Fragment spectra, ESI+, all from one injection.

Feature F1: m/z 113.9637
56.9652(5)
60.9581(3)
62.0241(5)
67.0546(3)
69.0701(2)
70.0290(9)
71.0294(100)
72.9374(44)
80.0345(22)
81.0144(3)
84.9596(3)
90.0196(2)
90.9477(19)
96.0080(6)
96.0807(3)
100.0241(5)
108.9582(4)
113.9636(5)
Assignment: Unknown. tR 220 s.

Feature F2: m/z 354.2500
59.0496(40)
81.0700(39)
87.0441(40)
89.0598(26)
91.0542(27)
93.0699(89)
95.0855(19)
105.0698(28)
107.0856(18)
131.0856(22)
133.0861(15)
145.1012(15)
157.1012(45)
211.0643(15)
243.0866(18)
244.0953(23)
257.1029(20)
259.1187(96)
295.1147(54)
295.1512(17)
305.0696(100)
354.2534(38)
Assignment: Ion formula probably C24H33O2+. The selected precursor is its M+1 isotope peak. tR 240 s.

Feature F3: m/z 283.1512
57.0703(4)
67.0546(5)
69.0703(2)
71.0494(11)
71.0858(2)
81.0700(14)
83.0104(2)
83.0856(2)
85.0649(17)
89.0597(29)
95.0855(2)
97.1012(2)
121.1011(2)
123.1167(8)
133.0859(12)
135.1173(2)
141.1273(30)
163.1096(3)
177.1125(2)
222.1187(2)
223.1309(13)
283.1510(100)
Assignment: Ion formula probably C13H24NaO5+. tR 240 s.
Peaks: 283.1510 C13H24NaO5+ (precursor); 223.1309 C11H20NaO3+; 177.1125 C8H17O4+; 163.1096 C9H16NaO+; 141.1273 C9H17O+; 135.1173 C10H15+; 123.1167 C9H15+; 121.1011 C9H13+; 97.1012 C7H13+; 95.0855 C7H11+; 89.0597 C4H9O2+; 85.0649 C5H9O+; 83.0856 C6H11+; 83.0104 C2H4NaO2+; 81.0700 C6H9+; 71.0858 C5H11+; 71.0494 C4H7O+; 69.0703 C5H9+; 67.0546 C5H7+; 57.0703 C4H9+

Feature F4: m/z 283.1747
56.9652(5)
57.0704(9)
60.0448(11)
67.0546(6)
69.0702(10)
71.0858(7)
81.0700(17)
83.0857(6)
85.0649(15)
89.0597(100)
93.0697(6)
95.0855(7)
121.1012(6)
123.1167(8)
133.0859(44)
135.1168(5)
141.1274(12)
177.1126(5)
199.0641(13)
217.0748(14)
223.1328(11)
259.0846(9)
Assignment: Likely Hexaethylene glycol, OCCOCCOCCOCCOCCOCCO (C12H26O7, [M+H]+). tR 238 s.
Structure candidates for C12H26O7 [M+H]+, most likely first: Hexaethylene glycol, OCCOCCOCCOCCOCCOCCO 0.79; none of these 0.21
Peaks: 177.1126 C8H17O4+ (piece *CCOCCOCCOCCO); 141.1274 C9H17O+; 135.1168 C10H15+; 123.1167 C9H15+; 121.1012 C9H13+; 95.0855 C7H11+; 93.0697 C7H9+; 89.0597 C4H9O2+ (piece *CCOCCO); 85.0649 C5H9O+; 83.0857 C6H11+; 81.0700 C6H9+; 71.0858 C5H11+; 69.0702 C5H9+; 67.0546 C5H7+; 57.0704 C4H9+

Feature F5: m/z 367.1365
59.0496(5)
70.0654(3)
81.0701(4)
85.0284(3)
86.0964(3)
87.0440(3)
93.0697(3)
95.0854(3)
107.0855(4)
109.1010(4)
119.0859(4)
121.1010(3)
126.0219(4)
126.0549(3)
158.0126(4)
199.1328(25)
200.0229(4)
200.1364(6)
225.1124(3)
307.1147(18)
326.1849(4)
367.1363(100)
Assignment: Neutral losses: C2H4O2 to 307.1147. By mass alone: 126.0549 C6H8NO2+, 121.1010 C9H13+, 119.0859 C9H11+, 109.1010 C8H13+, 107.0855 C8H11+, 95.0854 C7H11+, 93.0697 C7H9+, 87.0440 C4H7O2+, 86.0964 C5H12N+, 85.0284 C4H5O2+, 81.0701 C6H9+, 70.0654 C4H8N+, 59.0496 C3H7O+. tR 239 s.

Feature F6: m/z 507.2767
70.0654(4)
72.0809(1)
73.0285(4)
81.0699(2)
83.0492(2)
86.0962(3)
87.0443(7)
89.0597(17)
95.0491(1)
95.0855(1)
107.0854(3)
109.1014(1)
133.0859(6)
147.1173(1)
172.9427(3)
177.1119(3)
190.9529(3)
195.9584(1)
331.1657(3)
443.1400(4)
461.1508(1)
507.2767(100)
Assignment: By mass alone: 147.1173 C11H15+, 109.1014 C8H13+, 107.0854 C8H11+, 95.0855 C7H11+, 95.0491 C6H7O+, 89.0597 C4H9O2+, 87.0443 C4H7O2+, 86.0962 C5H12N+, 83.0492 C5H7O+, 81.0699 C6H9+, 73.0285 C3H5O2+, 72.0809 C4H10N+, 70.0654 C4H8N+. tR 223 s.

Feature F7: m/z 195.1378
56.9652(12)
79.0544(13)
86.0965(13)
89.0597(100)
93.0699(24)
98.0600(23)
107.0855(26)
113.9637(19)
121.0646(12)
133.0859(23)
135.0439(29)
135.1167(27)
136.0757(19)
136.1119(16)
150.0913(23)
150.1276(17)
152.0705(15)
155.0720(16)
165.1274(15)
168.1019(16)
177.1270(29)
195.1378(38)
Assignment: Neutral losses: H2O to 177.1270, CH2O to 165.1274, C2H4O2 to 135.1167. By mass alone: 165.1274 C11H17O+, 150.1276 C10H16N+, 150.0913 C9H12NO+, 136.1119 C9H14N+, 136.0757 C8H10NO+, 135.1167 C10H15+, 121.0646 C8H9O+, 107.0855 C8H11+, 93.0699 C7H9+, 89.0597 C4H9O2+, 86.0965 C5H12N+, 79.0544 C6H7+. tR 238 s.

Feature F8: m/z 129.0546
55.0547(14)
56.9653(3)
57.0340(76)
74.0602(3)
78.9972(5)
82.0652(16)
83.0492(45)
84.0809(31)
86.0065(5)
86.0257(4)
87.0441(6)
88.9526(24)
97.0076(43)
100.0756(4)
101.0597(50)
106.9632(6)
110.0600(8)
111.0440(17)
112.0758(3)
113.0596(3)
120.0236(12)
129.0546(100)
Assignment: Neutral losses: H2O to 111.0440, CO to 101.0597, CH2O2 to 83.0492, C2H2O3 to 55.0547. By mass alone: 111.0440 C6H7O2+, 101.0597 C5H9O2+, 87.0441 C4H7O2+, 83.0492 C5H7O+, 57.0340 C3H5O+, 55.0547 C4H7+. tR 241 s.

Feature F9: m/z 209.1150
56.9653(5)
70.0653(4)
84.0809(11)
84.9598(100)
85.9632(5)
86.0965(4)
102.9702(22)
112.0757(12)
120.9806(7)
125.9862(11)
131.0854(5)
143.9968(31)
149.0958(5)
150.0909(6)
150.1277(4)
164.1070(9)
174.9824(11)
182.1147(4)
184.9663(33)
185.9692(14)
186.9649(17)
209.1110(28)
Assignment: By mass alone: 164.1070 C10H14NO+, 149.0958 C10H13O+, 84.0809 C5H10N+. tR 239 s.

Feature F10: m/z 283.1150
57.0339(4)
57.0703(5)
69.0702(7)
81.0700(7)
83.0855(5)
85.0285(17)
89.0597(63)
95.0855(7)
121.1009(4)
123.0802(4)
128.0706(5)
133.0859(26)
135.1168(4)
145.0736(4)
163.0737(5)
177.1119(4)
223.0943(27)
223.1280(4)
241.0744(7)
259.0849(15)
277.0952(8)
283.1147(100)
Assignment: Likely formula C12H20O6 ([M+Na]+, ion C12H20NaO6+). tR 220 s.
Peaks: 283.1147 C12H20NaO6+ (precursor); 223.0943 C10H16NaO4+; 177.1119 C8H17O4+; 163.0737 C8H12NaO2+; 135.1168 C10H15+; 123.0802 C8H11O+; 121.1009 C9H13+; 95.0855 C7H11+; 89.0597 C4H9O2+; 85.0285 C4H5O2+; 83.0855 C6H11+; 81.0700 C6H9+; 69.0702 C5H9+; 57.0703 C4H9+; 57.0339 C3H5O+

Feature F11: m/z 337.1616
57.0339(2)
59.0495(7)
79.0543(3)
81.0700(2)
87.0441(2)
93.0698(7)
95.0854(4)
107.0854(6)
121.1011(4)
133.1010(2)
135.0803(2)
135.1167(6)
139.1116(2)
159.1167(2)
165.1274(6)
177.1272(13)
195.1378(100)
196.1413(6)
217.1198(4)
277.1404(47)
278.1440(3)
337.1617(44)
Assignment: Likely formula C16H26O6 ([M+Na]+, ion C16H26NaO6+). tR 237 s.
Peaks: 337.1617 C16H26NaO6+ (precursor); 277.1404 C14H22NaO4+; 217.1198 C12H18NaO2+; 195.1378 C12H19O2+; 177.1272 C12H17O+; 165.1274 C11H17O+; 135.1167 C10H15+; 107.0854 C8H11+; 93.0698 C7H9+; 59.0495 C3H7O+

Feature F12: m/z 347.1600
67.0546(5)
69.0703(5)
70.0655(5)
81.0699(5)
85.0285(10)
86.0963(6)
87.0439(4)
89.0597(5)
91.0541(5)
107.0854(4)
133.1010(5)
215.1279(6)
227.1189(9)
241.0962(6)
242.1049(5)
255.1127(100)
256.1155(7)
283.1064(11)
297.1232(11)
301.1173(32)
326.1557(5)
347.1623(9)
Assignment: Likely formula C18H22N2O5 ([M+H]+, ion C18H23N2O5+). A better scan would help confirm this. tR 223 s.
Peaks: 347.1623 C18H23N2O5+ (precursor); 301.1173 C16H17N2O4+; 297.1232 C17H17N2O3+; 255.1127 C15H15N2O2+; 241.0962 C14H13N2O2+; 215.1279 C11H19O4+; 107.0854 C8H11+; 91.0541 C7H7+; 87.0439 C4H7O2+; 86.0963 C5H12N+; 85.0285 C4H5O2+; 81.0699 C6H9+; 70.0655 C4H8N+; 69.0703 C5H9+; 67.0546 C5H7+

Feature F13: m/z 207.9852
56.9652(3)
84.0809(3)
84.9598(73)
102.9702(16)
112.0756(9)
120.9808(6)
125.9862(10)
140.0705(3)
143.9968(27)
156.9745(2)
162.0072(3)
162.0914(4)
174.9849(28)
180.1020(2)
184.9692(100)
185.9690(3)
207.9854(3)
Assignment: Likely inorganic or metal-containing ion. tR 224 s.

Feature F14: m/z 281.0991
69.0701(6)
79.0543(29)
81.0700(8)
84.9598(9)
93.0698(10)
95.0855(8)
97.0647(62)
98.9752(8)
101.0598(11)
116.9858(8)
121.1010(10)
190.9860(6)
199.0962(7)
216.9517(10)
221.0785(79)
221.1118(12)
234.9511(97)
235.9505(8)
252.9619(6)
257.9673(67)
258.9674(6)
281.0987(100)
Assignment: Likely formula C12H18O6 ([M+Na]+, ion C12H18NaO6+). tR 233 s.
Structure candidates for C12H18O6 [M+Na]+, most likely first: (2,3-diacetyloxycyclohexyl) acetate, CC(=O)OC1CCCC(OC(C)=O)C1OC(C)=O 0.06; [(2R,3S)-2,3-diacetyloxyhex-5-enyl] acetate, C=CCC(OC(C)=O)C(COC(C)=O)OC(C)=O 0.04; none of these 0.90
Peaks: 281.0987 C12H18NaO6+ (precursor); 221.0785 C10H14NaO4+; 199.0962 C10H15O4+; 121.1010 C9H13+; 101.0598 C5H9O2+; 97.0647 C6H9O+; 95.0855 C7H11+; 93.0698 C7H9+; 81.0700 C6H9+; 79.0543 C6H7+; 69.0701 C5H9+

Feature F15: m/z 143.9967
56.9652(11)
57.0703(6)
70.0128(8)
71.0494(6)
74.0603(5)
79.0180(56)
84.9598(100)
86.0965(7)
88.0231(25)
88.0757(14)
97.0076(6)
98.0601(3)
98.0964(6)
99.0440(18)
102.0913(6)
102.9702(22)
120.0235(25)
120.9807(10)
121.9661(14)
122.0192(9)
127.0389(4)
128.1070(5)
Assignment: Likely inorganic or metal-containing ion. A better scan would help confirm this. tR 235 s.

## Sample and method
Species: Homo sapiens
Acquired on: Q Exactive
Study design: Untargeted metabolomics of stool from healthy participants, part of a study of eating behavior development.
Sample metadata: material: stool; method: C18 RP-UHPLC, Q Exactive, positive mode; clinical group: healthy; extract: ethanol-water (9:1)
Data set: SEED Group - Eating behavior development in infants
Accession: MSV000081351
